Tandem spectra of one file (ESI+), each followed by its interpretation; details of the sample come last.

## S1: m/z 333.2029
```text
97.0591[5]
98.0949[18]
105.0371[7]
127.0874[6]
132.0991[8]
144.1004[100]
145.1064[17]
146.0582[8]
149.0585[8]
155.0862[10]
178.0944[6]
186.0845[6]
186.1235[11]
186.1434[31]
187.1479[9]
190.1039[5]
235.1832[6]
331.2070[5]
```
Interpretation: By mass alone: 127.0874 C6H11N2O+, 98.0949 C6H12N+. tR 2.3 min.

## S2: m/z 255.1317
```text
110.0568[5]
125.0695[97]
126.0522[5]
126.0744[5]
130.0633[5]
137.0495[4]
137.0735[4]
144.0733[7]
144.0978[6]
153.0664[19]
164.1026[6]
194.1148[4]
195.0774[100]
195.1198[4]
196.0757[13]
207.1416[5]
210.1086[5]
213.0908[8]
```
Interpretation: Formula candidates: C12H19N2O4+, score 0.09. tR 2.6 min.

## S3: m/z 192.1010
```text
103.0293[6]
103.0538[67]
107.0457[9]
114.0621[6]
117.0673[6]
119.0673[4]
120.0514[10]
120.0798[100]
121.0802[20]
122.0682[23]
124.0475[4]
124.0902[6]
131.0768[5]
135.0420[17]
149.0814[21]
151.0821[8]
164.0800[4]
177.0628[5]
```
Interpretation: Tentative composition C11H14NO2+. This ion alone may not settle the call. (p = 0.64). tR 3.0 min.
Peak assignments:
103.0538: C8H7+
120.0798: C8H10N+
135.0420: C8H7O2+

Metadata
Source given for the study: animalia
MS platform: maXis
Preparation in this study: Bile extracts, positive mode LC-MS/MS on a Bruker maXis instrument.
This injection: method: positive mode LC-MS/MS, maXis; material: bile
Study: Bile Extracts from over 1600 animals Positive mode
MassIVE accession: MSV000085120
